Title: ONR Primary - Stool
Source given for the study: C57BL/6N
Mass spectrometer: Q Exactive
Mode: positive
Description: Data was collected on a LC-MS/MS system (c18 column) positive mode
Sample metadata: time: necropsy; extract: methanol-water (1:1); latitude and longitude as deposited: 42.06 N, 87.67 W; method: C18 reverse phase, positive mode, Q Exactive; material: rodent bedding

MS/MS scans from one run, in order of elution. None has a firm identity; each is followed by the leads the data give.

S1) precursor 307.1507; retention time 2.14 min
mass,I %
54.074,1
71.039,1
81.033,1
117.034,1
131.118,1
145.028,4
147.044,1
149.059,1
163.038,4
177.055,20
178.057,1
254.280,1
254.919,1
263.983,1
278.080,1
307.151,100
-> Unassigned.

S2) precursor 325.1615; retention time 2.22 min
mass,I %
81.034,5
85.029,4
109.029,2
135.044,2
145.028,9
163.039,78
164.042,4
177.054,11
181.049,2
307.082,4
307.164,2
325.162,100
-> Best ion formula, uncertain: C15H26NaO6+. The call may need more than this one scan.
Fragment ions: 81.034 C5H5O+ | 85.029 C4H5O2+ | 145.028 C9H5O2+ | 163.039 C9H7O3+ | 177.054 C10H9O3+ | 325.162 C15H26NaO6+ precursor

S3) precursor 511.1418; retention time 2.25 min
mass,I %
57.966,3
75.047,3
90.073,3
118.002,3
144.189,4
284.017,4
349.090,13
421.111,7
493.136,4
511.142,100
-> Best ion formula, uncertain: C21H28NaO13+.
Fragment ions: 118.002 C5H3NaO2+• | 349.090 C15H18NaO8+ | 421.111 C18H22NaO10+ | 511.142 C21H28NaO13+ precursor

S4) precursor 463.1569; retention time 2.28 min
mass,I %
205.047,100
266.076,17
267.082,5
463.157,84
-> Tentatively COc1cc(C(O)C(CO)Oc2c(OC)cc(C(O)C(O)CO)cc2OC)ccc1O (C21H28O10, [M+Na]+).
Possible structures for C21H28O10 [M+Na]+ (probability): COc1cc(C(O)C(CO)Oc2c(OC)cc(C(O)C(O)CO)cc2OC)ccc1O: 0.60 | other: 0.40
Fragment ions: 205.047 C9H10NaO4+ | 266.076 C11H15NaO6+• | 463.157 C21H28NaO10+ precursor

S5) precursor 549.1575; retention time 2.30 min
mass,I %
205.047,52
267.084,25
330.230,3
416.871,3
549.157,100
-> Best ion formula, uncertain: C24H30NaO13+.
Fragment ions: 205.047 C9H10NaO4+ | 267.084 C11H16NaO6+ | 549.157 C24H30NaO13+ precursor

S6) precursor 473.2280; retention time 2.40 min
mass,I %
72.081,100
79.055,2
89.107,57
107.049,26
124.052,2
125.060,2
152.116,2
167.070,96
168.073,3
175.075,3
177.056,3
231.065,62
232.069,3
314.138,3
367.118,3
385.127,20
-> Tentative formulas, best first: C25H33N2O7+ (87% of fragment height). Assuming C25H33N2O7+: assigned ions: 385.127 C21H21O7+, 231.065 C13H11O4+, 167.070 C9H11O3+, 107.049 C7H7O+, 89.107 C4H13N2+, 72.081 C4H10N+.

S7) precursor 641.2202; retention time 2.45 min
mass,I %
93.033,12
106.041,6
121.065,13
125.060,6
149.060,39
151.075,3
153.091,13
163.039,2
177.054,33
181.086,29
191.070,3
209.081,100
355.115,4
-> Fragments with one fitting formula: 125.060 C7H9O2+, 121.065 C8H9O+, 93.033 C6H5O+. Tentative formulas, best first: C26H42O16P+ (100% of fragment height); C31H38NaO13+ (100% of fragment height); C33H37O13+ (97% of fragment height).

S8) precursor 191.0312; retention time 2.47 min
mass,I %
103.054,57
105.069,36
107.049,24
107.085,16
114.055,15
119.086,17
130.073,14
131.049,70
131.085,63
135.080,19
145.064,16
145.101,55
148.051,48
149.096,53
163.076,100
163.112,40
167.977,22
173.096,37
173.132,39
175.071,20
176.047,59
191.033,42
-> Best ion formula, uncertain: C8H8NaO4+. Another ion of the same compound would help confirm this. Much of the strong signal is not assigned to this ion.

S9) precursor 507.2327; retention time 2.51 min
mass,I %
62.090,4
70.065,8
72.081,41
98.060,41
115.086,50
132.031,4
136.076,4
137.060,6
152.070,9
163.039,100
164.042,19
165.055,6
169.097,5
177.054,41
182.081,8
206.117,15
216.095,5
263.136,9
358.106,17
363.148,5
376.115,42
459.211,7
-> Fragments with one fitting formula: 152.070 C8H10NO2+, 137.060 C8H9O2+, 115.086 C5H11N2O+, 98.060 C5H8NO+, 72.081 C4H10N+, 70.065 C4H8N+.

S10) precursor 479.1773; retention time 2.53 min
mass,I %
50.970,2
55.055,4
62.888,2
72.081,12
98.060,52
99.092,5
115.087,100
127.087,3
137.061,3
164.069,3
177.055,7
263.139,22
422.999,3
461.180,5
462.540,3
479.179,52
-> Fragments with one fitting formula: 115.087 C5H11N2O+, 99.092 C5H11N2+, 98.060 C5H8NO+, 72.081 C4H10N+. Tentative formulas, best first: C21H27N4O9+ (73% of fragment height).

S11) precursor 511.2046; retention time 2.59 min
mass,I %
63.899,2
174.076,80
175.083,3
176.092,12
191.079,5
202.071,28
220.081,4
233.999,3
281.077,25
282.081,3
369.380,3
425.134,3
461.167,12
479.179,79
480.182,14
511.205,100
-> Mass differences fit CH4O to 479.179. Fragments with one fitting formula: 174.076 C7H12NO4+. Tentative formulas, best first: C25H32N2NaO8+ (77% of fragment height).

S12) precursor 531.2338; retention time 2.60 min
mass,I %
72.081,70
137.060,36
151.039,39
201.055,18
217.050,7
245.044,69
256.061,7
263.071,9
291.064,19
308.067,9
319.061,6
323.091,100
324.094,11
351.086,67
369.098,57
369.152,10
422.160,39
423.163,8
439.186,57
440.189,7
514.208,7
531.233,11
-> Fragments with one fitting formula: 72.081 C4H10N+.

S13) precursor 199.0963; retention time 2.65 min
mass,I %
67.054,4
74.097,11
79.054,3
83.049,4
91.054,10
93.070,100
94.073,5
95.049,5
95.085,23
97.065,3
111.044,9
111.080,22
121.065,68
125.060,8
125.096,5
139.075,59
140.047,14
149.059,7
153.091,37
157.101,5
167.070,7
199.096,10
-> C10H15O4+; most likely C10H14O4 as [M+H]+. No structure assigned.
Fragment ions: 91.054 C7H7+ | 93.070 C7H9+ | 95.049 C6H7O+ | 95.085 C7H11+ | 111.044 C6H7O2+ | 111.080 C7H11O+ | 121.065 C8H9O+ | 125.060 C7H9O2+ | 125.096 C8H13O+ | 139.075 C8H11O2+ | 140.047 C7H8O3+• | 149.059 C9H9O2+ | 153.091 C9H13O2+ | 167.070 C9H11O3+ | 199.096 C10H15O4+ precursor

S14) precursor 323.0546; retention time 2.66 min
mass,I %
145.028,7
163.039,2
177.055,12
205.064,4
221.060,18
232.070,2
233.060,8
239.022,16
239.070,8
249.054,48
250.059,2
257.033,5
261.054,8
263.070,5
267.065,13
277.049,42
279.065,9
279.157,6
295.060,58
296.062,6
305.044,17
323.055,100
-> C18H11O6+; most likely C18H10O6 as [M+H]+. No structure assigned.
Fragment ions: 145.028 C9H5O2+ | 205.064 C15H9O+ | 221.060 C15H9O2+ | 233.060 C16H9O2+ | 239.070 C15H11O3+ | 249.054 C16H9O3+ | 261.054 C17H9O3+ | 267.065 C16H11O4+ | 277.049 C17H9O4+ | 279.065 C17H11O4+ | 295.060 C17H11O5+ | 323.055 C18H11O6+ precursor

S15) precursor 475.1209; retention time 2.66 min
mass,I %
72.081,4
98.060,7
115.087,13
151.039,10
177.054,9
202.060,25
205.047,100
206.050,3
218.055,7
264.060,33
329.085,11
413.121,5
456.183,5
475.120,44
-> Best ion formula, uncertain: C21H24NaO11+.
Fragment ions: 151.039 C8H7O3+ | 177.054 C10H9O3+ | 202.060 C10H11NaO3+• | 205.047 C9H10NaO4+ | 264.060 C11H13NaO6+• | 329.085 C12H18NaO9+ | 413.121 C20H22NaO8+ | 475.120 C21H24NaO11+ precursor

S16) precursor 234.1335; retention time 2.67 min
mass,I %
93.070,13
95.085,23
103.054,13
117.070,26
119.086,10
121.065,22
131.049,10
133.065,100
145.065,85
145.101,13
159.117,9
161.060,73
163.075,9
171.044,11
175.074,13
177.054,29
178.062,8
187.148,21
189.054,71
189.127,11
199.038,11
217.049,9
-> Best ion formula, uncertain: C10H20NO5+.
Fragment ions: 93.070 C7H9+ | 95.085 C7H11+ | 103.054 C8H7+ | 117.070 C9H9+ | 119.086 C9H11+ | 121.065 C8H9O+ | 131.049 C9H7O+ | 133.065 C9H9O+ | 145.065 C10H9O+ | 163.075 C10H11O2+

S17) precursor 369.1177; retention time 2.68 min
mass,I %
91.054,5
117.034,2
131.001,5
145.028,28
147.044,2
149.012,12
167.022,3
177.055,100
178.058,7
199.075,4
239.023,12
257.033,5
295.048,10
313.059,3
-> [M+H]+ of C17H20O9; probably 4-Feruloylquinic acid, COc1cc(C=CC(=O)OC2C(O)CC(O)(C(=O)O)CC2O)ccc1O or a near isomer.
Possible structures for C17H20O9 [M+H]+ (probability): 3-O-Feruloylquinic acid, COc1cc(C=CC(=O)OC2CC(O)(C(=O)O)CC(O)C2O)ccc1O: 0.30 | 4-Feruloylquinic acid, COc1cc(C=CC(=O)OC2C(O)CC(O)(C(=O)O)CC2O)ccc1O: 0.16 | Methyl chlorogenate, COC(=O)C1(O)CC(O)C(O)C(OC(=O)C=Cc2ccc(O)c(O)c2)C1: 0.05 | other: 0.49
Fragment ions: 91.054 C7H7+ | 145.028 C9H5O2+ | 177.055 C10H9O3+ | 199.075 C13H11O2+

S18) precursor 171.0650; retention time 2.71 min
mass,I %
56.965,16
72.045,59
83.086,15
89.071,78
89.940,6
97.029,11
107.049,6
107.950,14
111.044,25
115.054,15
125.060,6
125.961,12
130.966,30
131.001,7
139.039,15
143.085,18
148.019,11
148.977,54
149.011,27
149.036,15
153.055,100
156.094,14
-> Best ion formula, uncertain: C8H11O4+.

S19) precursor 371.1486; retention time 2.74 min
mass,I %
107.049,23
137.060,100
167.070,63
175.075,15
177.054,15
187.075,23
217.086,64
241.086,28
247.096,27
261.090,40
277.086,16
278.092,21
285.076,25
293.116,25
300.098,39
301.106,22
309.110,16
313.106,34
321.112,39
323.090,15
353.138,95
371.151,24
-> Tentatively Medioresil, COc1cc(C2OCC3C(c4cc(OC)c(O)c(OC)c4)OCC23)ccc1O (C21H24O7, [M+H-H2O]+).
Possible structures for C21H24O7 [M+H-H2O]+ (probability): Medioresil, COc1cc(C2OCC3C(c4cc(OC)c(O)c(OC)c4)OCC23)ccc1O: 0.51 | other: 0.49
Fragment ions: 107.049 C7H7O+ | 137.060 C8H9O2+ | 167.070 C9H11O3+ | 175.075 C11H11O2+ | 177.054 C10H9O3+ | 187.075 C12H11O2+ | 217.086 C13H13O3+ | 241.086 C15H13O3+ | 247.096 C14H15O4+ | 261.090 C18H13O2+ | 277.086 C18H13O3+ | 285.076 C16H13O5+ | 293.116 C19H17O3+ | 300.098 C17H16O5+• | 313.106 C18H17O5+ | 321.112 C20H17O4+ | 323.090 C19H15O5+ | 353.138 C21H21O5+ | 371.151 C21H23O6+ precursor

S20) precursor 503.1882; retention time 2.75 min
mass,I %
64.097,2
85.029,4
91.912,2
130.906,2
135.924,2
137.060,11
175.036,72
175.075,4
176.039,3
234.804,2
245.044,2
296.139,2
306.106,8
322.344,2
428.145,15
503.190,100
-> Best ion formula, uncertain: C24H32NaO10+.
Fragment ions: 85.029 C4H5O2+ | 137.060 C8H9O2+ | 175.036 C8H8NaO3+ | 175.075 C11H11O2+ | 306.106 C14H19NaO6+• | 503.190 C24H32NaO10+ precursor

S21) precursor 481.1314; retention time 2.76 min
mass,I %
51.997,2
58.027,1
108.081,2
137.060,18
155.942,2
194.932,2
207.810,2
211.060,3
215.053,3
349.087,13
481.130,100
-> Fragments with one fitting formula: 137.060 C8H9O2+, 108.081 C7H10N+.

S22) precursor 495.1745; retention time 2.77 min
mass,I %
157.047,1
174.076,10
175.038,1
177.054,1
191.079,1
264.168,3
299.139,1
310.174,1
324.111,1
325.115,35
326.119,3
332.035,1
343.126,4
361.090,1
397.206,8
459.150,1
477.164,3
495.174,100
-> Fragments with one fitting formula: 174.076 C7H12NO4+. Tentative formulas, best first: C18H31N4O10S+ (87% of fragment height).
